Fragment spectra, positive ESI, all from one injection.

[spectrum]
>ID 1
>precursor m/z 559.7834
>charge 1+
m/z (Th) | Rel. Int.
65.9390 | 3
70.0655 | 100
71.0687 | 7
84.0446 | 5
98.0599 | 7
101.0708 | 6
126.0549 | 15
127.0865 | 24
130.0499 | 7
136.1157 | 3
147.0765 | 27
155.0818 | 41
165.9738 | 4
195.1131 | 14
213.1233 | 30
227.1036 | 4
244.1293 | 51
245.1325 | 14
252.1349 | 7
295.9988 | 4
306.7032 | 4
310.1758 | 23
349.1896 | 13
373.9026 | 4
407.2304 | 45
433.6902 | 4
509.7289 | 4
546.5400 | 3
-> Small ions: 155.0818 C7H11N2O2+, 147.0765 C5H11N2O3+, 130.0499 C5H8NO3+, 127.0865 C6H11N2O+, 126.0549 C6H8NO2+, 101.0708 C4H9N2O+, 98.0599 C5H8NO+, 70.0655 C4H8N+. Often a marker: 70.0655 (proline immonium); isomers are possible. No formula scored well. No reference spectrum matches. RT 1.3 min.

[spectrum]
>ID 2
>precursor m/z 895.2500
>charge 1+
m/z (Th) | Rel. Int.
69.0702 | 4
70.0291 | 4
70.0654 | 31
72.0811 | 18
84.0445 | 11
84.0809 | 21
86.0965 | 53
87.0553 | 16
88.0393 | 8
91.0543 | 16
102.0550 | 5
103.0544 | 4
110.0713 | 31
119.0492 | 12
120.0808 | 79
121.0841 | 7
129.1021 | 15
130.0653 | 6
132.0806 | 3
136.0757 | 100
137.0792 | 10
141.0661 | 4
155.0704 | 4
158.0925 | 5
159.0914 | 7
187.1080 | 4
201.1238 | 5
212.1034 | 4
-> Small ions: 159.0914 C10H11N2+, 136.0757 C8H10NO+, 130.0653 C9H8N+, 129.1021 C6H13N2O+, 120.0808 C8H10N+, 110.0713 C5H8N3+, 91.0543 C7H7+, 88.0393 C3H6NO2+, 87.0553 C3H7N2O+, 86.0965 C5H12N+, 84.0809 C5H10N+, 84.0445 C4H6NO+, 72.0811 C4H10N+, 70.0654 C4H8N+. Often a marker: 136.0757 (tyrosine immonium), 120.0808 (phenylalanine immonium), 110.0713 (histidine immonium); isomers are possible. No formula scored well. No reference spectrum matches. RT 4.3 min.

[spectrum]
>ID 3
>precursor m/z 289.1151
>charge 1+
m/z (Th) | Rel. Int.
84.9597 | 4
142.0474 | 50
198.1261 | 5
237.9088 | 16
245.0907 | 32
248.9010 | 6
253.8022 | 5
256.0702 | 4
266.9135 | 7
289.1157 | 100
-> Tentatively H-Thr-Phe-OH, CC(O)C(N)C(=O)NC(Cc1ccccc1)C(=O)O or a related isomer (C13H18N2O4, [M+Na]+). Likely class: Carboxylic acids and derivatives. This scan alone may not settle the call. Estimated probability 0.61. RT 0.8 min.
Peaks:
  142.0474: C4H9NNaO3+ loss of C9H9NO
  198.1261: C12H17NNa+ loss of CHNO4
  245.0907: C11H14N2NaO3+ loss of C2H4O
  289.1157: C13H18N2NaO4+ (precursor)
Candidates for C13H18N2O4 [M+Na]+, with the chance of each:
  H-Thr-Phe-OH, CC(O)C(N)C(=O)NC(Cc1ccccc1)C(=O)O: 0.61
  other: 0.39

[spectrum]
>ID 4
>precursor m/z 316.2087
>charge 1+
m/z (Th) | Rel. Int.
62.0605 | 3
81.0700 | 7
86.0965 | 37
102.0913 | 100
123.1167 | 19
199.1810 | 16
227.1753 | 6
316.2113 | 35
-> Small ions: 123.1167 C9H15+, 102.0913 C5H12NO+, 86.0965 C5H12N+, 81.0700 C6H9+. Often a marker: 86.0965 (leucine or isoleucine immonium); isomers are possible. No formula scored well. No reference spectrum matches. RT 1.8 min.

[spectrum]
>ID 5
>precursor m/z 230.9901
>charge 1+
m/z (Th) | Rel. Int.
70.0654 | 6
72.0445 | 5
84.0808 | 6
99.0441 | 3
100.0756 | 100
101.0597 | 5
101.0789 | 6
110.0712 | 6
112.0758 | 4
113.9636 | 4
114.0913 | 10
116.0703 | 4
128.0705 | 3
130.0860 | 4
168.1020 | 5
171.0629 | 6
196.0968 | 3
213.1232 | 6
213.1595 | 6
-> No formula scored well. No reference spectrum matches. RT 0.4 min.

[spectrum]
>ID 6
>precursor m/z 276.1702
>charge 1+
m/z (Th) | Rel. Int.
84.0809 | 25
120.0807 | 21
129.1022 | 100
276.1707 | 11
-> Best ion formula, uncertain: C15H22N3O2+. Likely class: Carboxylic acids and derivatives. Estimated probability 0.60. RT 2.4 min.
Peaks:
  84.0809: C5H10N+ loss of C10H12N2O2
  120.0807: C8H10N+ loss of C7H12N2O2
  129.1022: C6H13N2O+ loss of C9H9NO
  276.1707: C15H22N3O2+ (precursor)
Candidates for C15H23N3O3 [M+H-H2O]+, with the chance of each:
  phenylalanyllysine, NCCCCC(NC(=O)C(N)Cc1ccccc1)C(=O)O: 0.07
  Lysylphenylalanine, NCCCCC(N)C(=O)NC(Cc1ccccc1)C(=O)O: 0.05
  other: 0.88

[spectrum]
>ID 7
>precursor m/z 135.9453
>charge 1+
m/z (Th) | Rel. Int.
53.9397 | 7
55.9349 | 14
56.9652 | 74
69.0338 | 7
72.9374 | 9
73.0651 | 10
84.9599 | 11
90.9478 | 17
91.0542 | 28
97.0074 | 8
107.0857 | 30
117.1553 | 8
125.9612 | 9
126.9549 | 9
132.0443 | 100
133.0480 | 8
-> Likely inorganic or metal-containing ion. This scan alone may not settle the call. Estimated probability 0.78. RT 0.9 min.

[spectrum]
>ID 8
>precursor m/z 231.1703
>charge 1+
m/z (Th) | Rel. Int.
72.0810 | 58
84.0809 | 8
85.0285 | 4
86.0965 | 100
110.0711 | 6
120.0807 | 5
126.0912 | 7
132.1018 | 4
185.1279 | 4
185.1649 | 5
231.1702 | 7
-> Tentatively ValylIsoleucine, CCC(C)C(NC(=O)C(N)C(C)C)C(=O)O or a related isomer (C11H22N2O3, [M+H]+). Estimated probability 0.54. RT 0.7 min.
Peaks:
  72.0810: C4H10N+ loss of C7H13NO3
  84.0809: C5H10N+ loss of C6H13NO3
  86.0965: C5H12N+ loss of C6H11NO3
  120.0807: C8H10N+ loss of C3H13NO3
  126.0912: C7H12NO+ loss of C4H11NO2
  132.1018: C6H14NO2+ loss of C5H9NO
  185.1279: C9H17N2O2+ loss of C2H6O
  185.1649: C10H21N2O+ loss of CH2O2
  231.1702: C11H23N2O3+ (precursor)

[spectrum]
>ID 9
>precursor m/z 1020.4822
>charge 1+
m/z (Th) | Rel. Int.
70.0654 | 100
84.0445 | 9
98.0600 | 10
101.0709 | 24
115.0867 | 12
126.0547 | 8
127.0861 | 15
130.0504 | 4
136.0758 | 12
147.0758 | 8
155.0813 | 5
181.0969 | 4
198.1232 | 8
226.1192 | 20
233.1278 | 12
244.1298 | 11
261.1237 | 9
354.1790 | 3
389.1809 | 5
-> Best ion formula, uncertain: C48H66N11O14+. Estimated probability 0.56. RT 2.5 min.
Peaks:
  70.0654: C4H8N+
  84.0445: C4H6NO+
  98.0600: C5H8NO+
  101.0709: C4H9N2O+
  115.0867: C5H11N2O+
  126.0547: C6H8NO2+
  127.0861: C6H11N2O+
  130.0504: C5H8NO3+
  136.0758: C8H10NO+
  147.0758: C5H11N2O3+
  155.0813: C7H11N2O2+
  198.1232: C9H16N3O2+
  226.1192: C10H16N3O3+
  233.1278: C13H17N2O2+
  261.1237: C14H17N2O3+

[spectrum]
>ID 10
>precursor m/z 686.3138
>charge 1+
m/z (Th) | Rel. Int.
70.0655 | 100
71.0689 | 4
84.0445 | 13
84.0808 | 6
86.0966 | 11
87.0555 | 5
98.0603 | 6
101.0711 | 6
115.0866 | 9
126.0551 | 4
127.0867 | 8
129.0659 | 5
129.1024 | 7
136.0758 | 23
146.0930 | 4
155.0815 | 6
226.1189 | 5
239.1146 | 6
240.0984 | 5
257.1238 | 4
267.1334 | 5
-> Best ion formula, uncertain: C32H44N7O10+. Estimated probability 0.51. RT 2.8 min.
Peaks:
  70.0655: C4H8N+
  84.0445: C4H6NO+
  84.0808: C5H10N+
  86.0966: C5H12N+
  87.0555: C3H7N2O+
  98.0603: C5H8NO+
  101.0711: C4H9N2O+
  115.0866: C5H11N2O+
  126.0551: C6H8NO2+
  127.0867: C6H11N2O+
  129.0659: C5H9N2O2+
  129.1024: C6H13N2O+
  136.0758: C8H10NO+
  146.0930: C5H12N3O2+
  155.0815: C7H11N2O2+
  226.1189: C10H16N3O3+
  239.1146: C10H15N4O3+
  267.1334: C13H19N2O4+

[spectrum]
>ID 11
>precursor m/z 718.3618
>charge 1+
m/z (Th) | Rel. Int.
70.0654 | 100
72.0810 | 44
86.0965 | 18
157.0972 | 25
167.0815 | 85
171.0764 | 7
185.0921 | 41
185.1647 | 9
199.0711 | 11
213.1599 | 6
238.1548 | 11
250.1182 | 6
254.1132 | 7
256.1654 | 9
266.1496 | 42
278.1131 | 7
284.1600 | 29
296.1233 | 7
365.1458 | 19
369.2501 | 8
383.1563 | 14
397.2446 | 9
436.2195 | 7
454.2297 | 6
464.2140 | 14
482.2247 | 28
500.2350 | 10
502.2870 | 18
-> Ion C30H52N7O13+, likely [M+H]+ of C30H51N7O13; structure open. Likely class: Polypeptides. Estimated probability 0.81. RT 2.2 min.
Peaks:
  70.0654: C4H8N+
  72.0810: C4H10N+
  86.0965: C5H12N+
  157.0972: C7H13N2O2+
  167.0815: C8H11N2O2+
  171.0764: C7H11N2O3+
  185.0921: C8H13N2O3+
  185.1647: C10H21N2O+
  199.0711: C8H11N2O4+
  213.1599: C11H21N2O2+
  238.1548: C12H20N3O2+
  250.1182: C12H16N3O3+
  254.1132: C11H16N3O4+
  256.1654: C12H22N3O3+
  266.1496: C13H20N3O3+
  278.1131: C13H16N3O4+
  284.1600: C13H22N3O4+
  296.1233: C13H18N3O5+

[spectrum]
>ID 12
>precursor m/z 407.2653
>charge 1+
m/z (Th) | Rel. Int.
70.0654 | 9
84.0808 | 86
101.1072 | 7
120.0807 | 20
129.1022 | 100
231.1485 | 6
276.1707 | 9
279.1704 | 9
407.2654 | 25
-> Tentatively Lys-Phe-Leu, CC(C)CC(NC(=O)C(Cc1ccccc1)NC(=O)C(N)CCCCN)C(=O)O or a related isomer (C21H34N4O4, [M+H]+). Likely class: Polypeptides. Estimated probability 0.53. RT 2.4 min.
Peaks:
  70.0654: C4H8N+
  84.0808: C5H10N+
  101.1072: C5H13N2+
  120.0807: C8H10N+
  129.1022: C6H13N2O+
  231.1485: C14H19N2O+ loss of C7H16N2O3
  276.1707: C15H22N3O2+ loss of C6H13NO2
  279.1704: C15H23N2O3+ loss of C6H12N2O
  407.2654: C21H35N4O4+ (precursor)
Candidates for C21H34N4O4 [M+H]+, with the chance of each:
  Lys-Phe-Leu, CC(C)CC(NC(=O)C(Cc1ccccc1)NC(=O)C(N)CCCCN)C(=O)O: 0.08
  Lys-Phe-Ile, CCC(C)C(NC(=O)C(Cc1ccccc1)NC(=O)C(N)CCCCN)C(=O)O: 0.05
  other: 0.87

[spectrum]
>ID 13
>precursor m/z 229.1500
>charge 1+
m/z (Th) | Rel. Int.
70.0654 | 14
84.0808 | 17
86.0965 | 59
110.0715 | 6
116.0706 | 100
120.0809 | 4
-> Small ions: 86.0965 C5H12N+, 84.0808 C5H10N+, 70.0654 C4H8N+. Often a marker: 86.0965 (leucine or isoleucine immonium), 84.0808 (lysine or pipecolate immonium); isomers are possible. No formula scored well. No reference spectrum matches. RT 0.9 min.

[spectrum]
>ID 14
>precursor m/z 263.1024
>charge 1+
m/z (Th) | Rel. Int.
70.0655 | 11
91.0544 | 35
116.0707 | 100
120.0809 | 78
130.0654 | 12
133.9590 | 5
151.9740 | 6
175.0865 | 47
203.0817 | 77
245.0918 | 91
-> Tentatively O=C(O)CC1NC(=O)C(Cc2ccccc2)NC1=O or a related isomer (C13H14N2O4, [M+H]+). Likely class: Carboxylic acids and derivatives. Estimated probability 0.66. RT 1.6 min.
Peaks:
  70.0655: C4H8N+ loss of C9H7NO4
  91.0544: C7H7+ loss of C6H8N2O4
  116.0707: C5H10NO2+ loss of C8H5NO2
  120.0809: C8H10N+ loss of C5H5NO4
  130.0654: C9H8N+ loss of C4H7NO4
  175.0865: C10H11N2O+ loss of C3H4O3
  203.0817: C11H11N2O2+ loss of C2H4O2
  245.0918: C13H13N2O3+ loss of H2O
Candidates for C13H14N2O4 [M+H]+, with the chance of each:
  O=C(O)CC1NC(=O)C(Cc2ccccc2)NC1=O: 0.66
  6-amino-3-benzyl-1,4-oxazocane-2,5,8-trione, NC1CC(=O)OC(=O)C(Cc2ccccc2)NC1=O: 0.06
  other: 0.28

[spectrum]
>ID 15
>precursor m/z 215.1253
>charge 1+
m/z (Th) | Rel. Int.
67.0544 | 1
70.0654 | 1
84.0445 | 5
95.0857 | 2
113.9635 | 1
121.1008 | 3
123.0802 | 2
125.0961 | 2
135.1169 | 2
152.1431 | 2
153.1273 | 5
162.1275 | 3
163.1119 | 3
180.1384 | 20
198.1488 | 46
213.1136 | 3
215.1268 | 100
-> Composition C9H20NaO4+; not identified further. Another ion of the same compound would help confirm this. RT 2.2 min.

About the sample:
Organism: Homo sapiens
Mass spectrometer: Q Exactive
Time: 19:00 h
Extract: 80% methanol
Material: saliva
Project: SEED - Saliva Dataset
Tags: saliva, human, SEED
